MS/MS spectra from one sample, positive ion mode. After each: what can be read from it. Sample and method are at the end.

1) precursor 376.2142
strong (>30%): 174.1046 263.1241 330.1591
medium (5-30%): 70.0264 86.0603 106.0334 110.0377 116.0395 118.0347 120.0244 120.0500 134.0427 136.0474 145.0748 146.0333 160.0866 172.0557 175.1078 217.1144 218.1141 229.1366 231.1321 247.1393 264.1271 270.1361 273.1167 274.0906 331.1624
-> Fragments with one fitting formula: 160.0866 C9H10N3+, 86.0603 C4H8NO+. No formula scored well. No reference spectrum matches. RT 3.6 min.

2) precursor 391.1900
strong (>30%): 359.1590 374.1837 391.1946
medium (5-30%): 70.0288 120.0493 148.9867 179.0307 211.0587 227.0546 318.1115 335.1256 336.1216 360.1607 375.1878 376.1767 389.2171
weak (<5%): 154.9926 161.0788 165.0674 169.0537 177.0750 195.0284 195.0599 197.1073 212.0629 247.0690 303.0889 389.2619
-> Neutral losses: C4H8 to 335.1256. Fragments with one fitting formula: 70.0288 C3H4NO+. No formula scored well. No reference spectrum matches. RT 4.5 min.

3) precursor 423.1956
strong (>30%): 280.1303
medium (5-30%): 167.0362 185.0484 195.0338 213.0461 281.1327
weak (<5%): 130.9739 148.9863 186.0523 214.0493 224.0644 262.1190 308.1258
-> Candidate ion formulas, none certain: C21H31N2O5S+ 0.27. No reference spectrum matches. RT 4.5 min.

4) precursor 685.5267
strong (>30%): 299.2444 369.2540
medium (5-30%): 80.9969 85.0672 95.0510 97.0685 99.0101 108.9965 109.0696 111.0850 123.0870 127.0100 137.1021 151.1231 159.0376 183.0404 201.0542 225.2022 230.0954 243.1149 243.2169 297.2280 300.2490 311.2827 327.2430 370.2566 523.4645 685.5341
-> Fragments with one fitting formula: 151.1231 C9H15N2+. No formula scored well. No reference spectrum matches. RT 7.1 min.

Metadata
Species named by the depositors: Skin microbe isolates
Acquired on: impact HD
Run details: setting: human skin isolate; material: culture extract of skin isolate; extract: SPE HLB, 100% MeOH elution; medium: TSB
Data set: Human Skin Microbiome Isolates
